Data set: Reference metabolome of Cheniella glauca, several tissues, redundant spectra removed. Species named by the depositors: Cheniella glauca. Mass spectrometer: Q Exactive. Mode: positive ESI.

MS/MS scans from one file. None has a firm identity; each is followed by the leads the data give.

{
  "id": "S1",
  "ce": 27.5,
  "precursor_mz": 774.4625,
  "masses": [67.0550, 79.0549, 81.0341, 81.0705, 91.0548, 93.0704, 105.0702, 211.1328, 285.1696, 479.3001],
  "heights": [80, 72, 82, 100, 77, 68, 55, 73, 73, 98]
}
Ion C39H68NO14+, likely [M+NH4]+ of C39H64O14; structure open. Confidence 0.81.
Peaks:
67.0550: C5H7+
79.0549: C6H7+
81.0341: C5H5O+
81.0705: C6H9+
91.0548: C7H7+
93.0704: C7H9+
105.0702: C8H9+
211.1328: C12H19O3+
285.1696: C15H25O5+
479.3001: C27H43O7+

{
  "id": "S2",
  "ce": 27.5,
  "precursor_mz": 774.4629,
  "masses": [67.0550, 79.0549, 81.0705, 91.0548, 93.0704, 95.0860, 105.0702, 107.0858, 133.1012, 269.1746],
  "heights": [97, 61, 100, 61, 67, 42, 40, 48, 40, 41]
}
Best ion formula, uncertain: C39H68NO14+. Confidence 0.63.
Peaks:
67.0550: C5H7+
79.0549: C6H7+
81.0705: C6H9+
91.0548: C7H7+
93.0704: C7H9+
95.0860: C7H11+
105.0702: C8H9+
107.0858: C8H11+
133.1012: C10H13+
269.1746: C15H25O4+

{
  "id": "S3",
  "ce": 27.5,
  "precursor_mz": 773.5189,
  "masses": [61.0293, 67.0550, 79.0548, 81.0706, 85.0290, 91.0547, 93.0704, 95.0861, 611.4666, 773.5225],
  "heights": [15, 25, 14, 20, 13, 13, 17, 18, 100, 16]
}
Neutral losses: C6H10O5 to 611.4666.

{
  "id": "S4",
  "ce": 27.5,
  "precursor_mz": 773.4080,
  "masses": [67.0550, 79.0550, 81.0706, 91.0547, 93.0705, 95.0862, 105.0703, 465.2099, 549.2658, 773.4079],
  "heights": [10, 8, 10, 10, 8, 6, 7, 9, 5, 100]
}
Best ion formula, uncertain: C40H62NaO13+. Confidence 0.57.
Peaks:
67.0550: C5H7+
79.0550: C6H7+
81.0706: C6H9+
91.0547: C7H7+
93.0705: C7H9+
95.0862: C7H11+
105.0703: C8H9+
465.2099: C22H34NaO9+
549.2658: C27H42NaO10+
773.4079: C40H62NaO13+ precursor
Possible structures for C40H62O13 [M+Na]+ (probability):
C=C1CC2CCC(O)C=CC(O)C3OC4CCC(CC(=O)CC5C(CC6OC(CCC1O2)CC(C)C6=C)OC(CC(O)CO)C5OC)OC4C(O)C3O: 0.18
C=C1CC2CCC(=O)CC3OC4C(O)CC(CCC(O)CC(=O)CC5C(CC6OC(CCC1O2)CC(C)C6=C)OC(CC(O)CO)C5OC)OC4C3O: 0.06
something else: 0.76

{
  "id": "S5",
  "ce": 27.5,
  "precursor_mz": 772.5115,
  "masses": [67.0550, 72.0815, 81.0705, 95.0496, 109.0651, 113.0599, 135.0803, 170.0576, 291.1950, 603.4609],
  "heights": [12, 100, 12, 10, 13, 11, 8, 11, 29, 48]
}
Ion C41H75NO10P+, likely [M+H]+ of C41H74NO10P; structure open. Confidence 0.76.
Peaks:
67.0550: C5H7+
72.0815: C4H10N+
81.0705: C6H9+
95.0496: C6H7O+
109.0651: C7H9O+
113.0599: C6H9O2+
135.0803: C9H11O+
170.0576: C4H13NO4P+
291.1950: C18H27O3+
603.4609: C37H63O6+

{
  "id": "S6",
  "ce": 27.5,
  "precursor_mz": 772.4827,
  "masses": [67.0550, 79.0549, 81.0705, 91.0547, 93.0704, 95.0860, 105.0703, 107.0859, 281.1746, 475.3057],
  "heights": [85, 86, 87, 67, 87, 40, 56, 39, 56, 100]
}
Low-mass fragments fit 107.0859 C8H11+, 105.0703 C8H9+, 95.0860 C7H11+.

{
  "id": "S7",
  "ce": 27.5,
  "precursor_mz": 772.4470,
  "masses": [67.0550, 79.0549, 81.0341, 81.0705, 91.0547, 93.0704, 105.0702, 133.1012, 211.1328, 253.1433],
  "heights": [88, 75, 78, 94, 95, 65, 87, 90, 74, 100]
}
Ion C39H66NO14+, likely [M+NH4]+ of C39H62O14; structure open. Confidence 0.81.
Peaks:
67.0550: C5H7+
79.0549: C6H7+
81.0341: C5H5O+
81.0705: C6H9+
91.0547: C7H7+
93.0704: C7H9+
105.0702: C8H9+
133.1012: C10H13+
211.1328: C12H19O3+
253.1433: C14H21O4+

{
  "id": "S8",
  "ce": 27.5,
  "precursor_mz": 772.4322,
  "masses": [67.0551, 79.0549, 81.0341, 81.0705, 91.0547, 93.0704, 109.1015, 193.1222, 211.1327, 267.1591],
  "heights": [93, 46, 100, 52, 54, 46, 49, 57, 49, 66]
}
Low-mass fragments fit 109.1015 C8H13+.

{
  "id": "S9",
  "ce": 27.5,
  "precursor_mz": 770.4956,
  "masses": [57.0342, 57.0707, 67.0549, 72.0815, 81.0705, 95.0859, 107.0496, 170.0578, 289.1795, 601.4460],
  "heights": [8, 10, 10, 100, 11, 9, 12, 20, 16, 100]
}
Low-mass fragments fit 95.0859 C7H11+.

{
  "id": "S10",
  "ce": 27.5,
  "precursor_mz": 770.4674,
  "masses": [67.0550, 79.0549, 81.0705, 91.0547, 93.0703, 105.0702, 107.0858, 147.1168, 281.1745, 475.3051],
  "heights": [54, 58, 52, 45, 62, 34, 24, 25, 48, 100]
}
Low-mass fragments fit 147.1168 C11H15+, 107.0858 C8H11+, 105.0702 C8H9+, 93.0703 C7H9+, 91.0547 C7H7+. Often a marker: 91.0547 (benzyl or tropylium); isomers are possible.

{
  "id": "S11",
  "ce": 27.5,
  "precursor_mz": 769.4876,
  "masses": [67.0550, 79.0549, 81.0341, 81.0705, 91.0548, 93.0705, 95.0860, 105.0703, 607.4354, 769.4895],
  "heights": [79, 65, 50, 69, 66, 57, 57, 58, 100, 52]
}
Neutral losses: C6H10O5 to 607.4354. Low-mass fragments fit 105.0703 C8H9+.

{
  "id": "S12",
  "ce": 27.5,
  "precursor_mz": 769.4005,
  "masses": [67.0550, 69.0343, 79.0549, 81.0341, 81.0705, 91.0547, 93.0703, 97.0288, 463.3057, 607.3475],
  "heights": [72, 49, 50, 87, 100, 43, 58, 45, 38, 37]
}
Neutral losses: C6H10O5 to 607.3475. Low-mass fragments fit 97.0288 C5H5O2+, 93.0703 C7H9+.

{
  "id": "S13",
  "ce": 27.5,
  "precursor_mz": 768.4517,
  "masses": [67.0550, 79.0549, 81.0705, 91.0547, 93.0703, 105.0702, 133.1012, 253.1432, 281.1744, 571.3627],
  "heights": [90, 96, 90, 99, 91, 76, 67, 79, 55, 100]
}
Ion C40H66NO13+, likely [M+NH4]+ of C40H62O13; structure open. Confidence 0.77.
Peaks:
67.0550: C5H7+
79.0549: C6H7+
81.0705: C6H9+
91.0547: C7H7+
93.0703: C7H9+
105.0702: C8H9+
133.1012: C10H13+
253.1432: C14H21O4+
281.1744: C16H25O4+
571.3627: C34H51O7+

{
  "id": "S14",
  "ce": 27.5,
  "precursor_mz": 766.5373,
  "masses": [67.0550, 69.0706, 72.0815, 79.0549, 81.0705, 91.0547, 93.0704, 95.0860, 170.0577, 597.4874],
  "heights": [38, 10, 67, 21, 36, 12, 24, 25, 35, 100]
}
Low-mass fragments fit 95.0860 C7H11+.

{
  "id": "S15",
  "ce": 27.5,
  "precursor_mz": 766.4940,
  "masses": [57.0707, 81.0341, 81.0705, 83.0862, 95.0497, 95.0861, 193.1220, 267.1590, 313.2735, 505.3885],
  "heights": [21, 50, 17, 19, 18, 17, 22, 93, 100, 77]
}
Best ion formula, uncertain: C38H72NO14+. Confidence 0.68.
Peaks:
57.0707: C4H9+
81.0341: C5H5O+
81.0705: C6H9+
83.0862: C6H11+
95.0497: C6H7O+
95.0861: C7H11+
193.1220: C12H17O2+
267.1590: C15H23O4+
313.2735: C19H37O3+

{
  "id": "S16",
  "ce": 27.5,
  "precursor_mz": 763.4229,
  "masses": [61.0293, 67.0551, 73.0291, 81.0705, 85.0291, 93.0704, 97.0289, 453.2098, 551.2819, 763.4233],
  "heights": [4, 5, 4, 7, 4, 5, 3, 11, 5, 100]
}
Unassigned.

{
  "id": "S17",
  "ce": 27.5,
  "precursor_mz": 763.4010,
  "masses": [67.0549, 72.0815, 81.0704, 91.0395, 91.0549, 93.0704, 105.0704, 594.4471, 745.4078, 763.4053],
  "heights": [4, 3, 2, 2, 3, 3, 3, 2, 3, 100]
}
Low-mass fragments fit 93.0704 C7H9+, 91.0395 C3H7O3+.

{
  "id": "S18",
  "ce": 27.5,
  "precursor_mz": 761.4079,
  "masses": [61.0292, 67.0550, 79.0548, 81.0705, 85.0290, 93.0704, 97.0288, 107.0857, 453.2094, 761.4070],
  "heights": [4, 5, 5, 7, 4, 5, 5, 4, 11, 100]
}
Ion C39H62NaO13+, likely [M+Na]+ of C39H62O13; structure open. Confidence 0.77.
Peaks:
61.0292: C2H5O2+
67.0550: C5H7+
79.0548: C6H7+
81.0705: C6H9+
85.0290: C4H5O2+
93.0704: C7H9+
97.0288: C5H5O2+
107.0857: C8H11+
453.2094: C21H34NaO9+
761.4070: C39H62NaO13+ precursor

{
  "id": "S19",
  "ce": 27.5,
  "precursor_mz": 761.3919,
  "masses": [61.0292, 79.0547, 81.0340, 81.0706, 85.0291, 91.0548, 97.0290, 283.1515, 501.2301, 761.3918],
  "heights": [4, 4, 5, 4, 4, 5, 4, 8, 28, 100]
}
Ion C35H62NaO16+, likely [M+Na]+ of C35H62O16; structure open. Confidence 0.75.
Peaks:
61.0292: C2H5O2+
79.0547: C6H7+
81.0340: C5H5O+
81.0706: C6H9+
85.0291: C4H5O2+
91.0548: C7H7+
97.0290: C5H5O2+
283.1515: C13H24NaO5+
501.2301: C22H38NaO11+
761.3918: C35H62NaO16+ precursor

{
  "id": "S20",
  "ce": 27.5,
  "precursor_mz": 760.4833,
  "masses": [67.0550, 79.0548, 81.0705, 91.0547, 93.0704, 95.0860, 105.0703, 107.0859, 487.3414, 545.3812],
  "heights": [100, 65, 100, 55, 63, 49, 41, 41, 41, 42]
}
Low-mass fragments fit 107.0859 C8H11+, 105.0703 C8H9+, 95.0860 C7H11+.

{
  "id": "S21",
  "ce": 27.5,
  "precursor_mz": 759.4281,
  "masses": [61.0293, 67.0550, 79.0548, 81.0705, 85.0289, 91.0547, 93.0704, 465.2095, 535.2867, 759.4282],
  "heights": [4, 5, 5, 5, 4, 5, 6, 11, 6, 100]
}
Ion C40H64NaO12+, likely [M+Na]+ of C40H64O12; structure open. Confidence 0.75.
Peaks:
61.0293: C2H5O2+
67.0550: C5H7+
79.0548: C6H7+
81.0705: C6H9+
85.0289: C4H5O2+
91.0547: C7H7+
93.0704: C7H9+
465.2095: C22H34NaO9+
535.2867: C27H44NaO9+
759.4282: C40H64NaO12+ precursor

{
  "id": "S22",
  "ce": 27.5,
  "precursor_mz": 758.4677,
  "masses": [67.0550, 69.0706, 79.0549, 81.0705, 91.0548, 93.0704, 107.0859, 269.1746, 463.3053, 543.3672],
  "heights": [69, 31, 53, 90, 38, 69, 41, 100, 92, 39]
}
Best ion formula, uncertain: C39H68NO13+. Confidence 0.59.
Peaks:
67.0550: C5H7+
69.0706: C5H9+
79.0549: C6H7+
81.0705: C6H9+
91.0548: C7H7+
93.0704: C7H9+
107.0859: C8H11+
269.1746: C15H25O4+
463.3053: C27H43O6+

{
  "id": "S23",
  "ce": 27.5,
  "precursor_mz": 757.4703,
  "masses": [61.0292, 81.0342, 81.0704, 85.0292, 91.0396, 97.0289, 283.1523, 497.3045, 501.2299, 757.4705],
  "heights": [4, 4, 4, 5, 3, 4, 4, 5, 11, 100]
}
Ion C38H70NaO13+, likely [M+Na]+ of C38H70O13; structure open. Confidence 0.86.
Peaks:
61.0292: C2H5O2+
81.0342: C5H5O+
81.0704: C6H9+
85.0292: C4H5O2+
91.0396: C3H7O3+
97.0289: C5H5O2+
283.1523: C13H24NaO5+
501.2299: C22H38NaO11+
757.4705: C38H70NaO13+ precursor

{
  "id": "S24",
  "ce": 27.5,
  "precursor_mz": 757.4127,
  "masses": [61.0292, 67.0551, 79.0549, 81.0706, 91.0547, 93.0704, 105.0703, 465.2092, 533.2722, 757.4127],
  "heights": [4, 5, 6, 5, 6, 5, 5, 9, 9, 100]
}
Low-mass fragments fit 105.0703 C8H9+.

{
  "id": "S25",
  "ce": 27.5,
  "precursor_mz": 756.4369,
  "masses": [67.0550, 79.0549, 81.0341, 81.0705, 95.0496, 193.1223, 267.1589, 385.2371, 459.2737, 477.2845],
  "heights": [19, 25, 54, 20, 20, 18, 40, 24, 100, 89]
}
Low-mass fragments fit 95.0496 C6H7O+.

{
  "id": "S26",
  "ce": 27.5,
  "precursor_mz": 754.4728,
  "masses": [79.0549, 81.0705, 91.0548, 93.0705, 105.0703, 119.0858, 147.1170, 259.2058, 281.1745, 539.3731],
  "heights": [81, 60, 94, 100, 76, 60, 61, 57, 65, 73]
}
Low-mass fragments fit 147.1170 C11H15+, 119.0858 C9H11+, 105.0703 C8H9+.

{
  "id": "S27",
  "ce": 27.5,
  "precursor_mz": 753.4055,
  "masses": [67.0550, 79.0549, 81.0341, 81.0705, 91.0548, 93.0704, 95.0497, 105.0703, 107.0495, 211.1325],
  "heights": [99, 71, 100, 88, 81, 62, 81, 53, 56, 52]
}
Low-mass fragments fit 107.0495 C7H7O+, 105.0703 C8H9+.

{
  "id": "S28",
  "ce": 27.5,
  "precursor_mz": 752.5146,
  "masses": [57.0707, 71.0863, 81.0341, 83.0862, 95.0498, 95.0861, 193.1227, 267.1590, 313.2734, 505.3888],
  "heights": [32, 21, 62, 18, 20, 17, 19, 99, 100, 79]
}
No annotation.

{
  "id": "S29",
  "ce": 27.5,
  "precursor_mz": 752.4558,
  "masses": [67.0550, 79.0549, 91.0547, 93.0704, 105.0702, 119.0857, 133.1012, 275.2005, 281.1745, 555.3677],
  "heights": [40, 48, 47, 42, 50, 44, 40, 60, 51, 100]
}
Best ion formula, uncertain: C40H66NO12+. Confidence 0.58.
Peaks:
67.0550: C5H7+
79.0549: C6H7+
91.0547: C7H7+
93.0704: C7H9+
105.0702: C8H9+
119.0857: C9H11+
133.1012: C10H13+
275.2005: C18H27O2+
281.1745: C16H25O4+
555.3677: C34H51O6+

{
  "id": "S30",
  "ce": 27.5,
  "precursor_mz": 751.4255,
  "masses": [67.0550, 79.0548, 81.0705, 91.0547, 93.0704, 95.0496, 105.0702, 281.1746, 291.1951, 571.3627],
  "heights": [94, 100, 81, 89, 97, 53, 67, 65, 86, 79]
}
Best ion formula, uncertain: C40H63O13+. Confidence 0.61.
Peaks:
67.0550: C5H7+
79.0548: C6H7+
81.0705: C6H9+
91.0547: C7H7+
93.0704: C7H9+
95.0496: C6H7O+
105.0702: C8H9+
281.1746: C16H25O4+
291.1951: C18H27O3+
571.3627: C34H51O7+
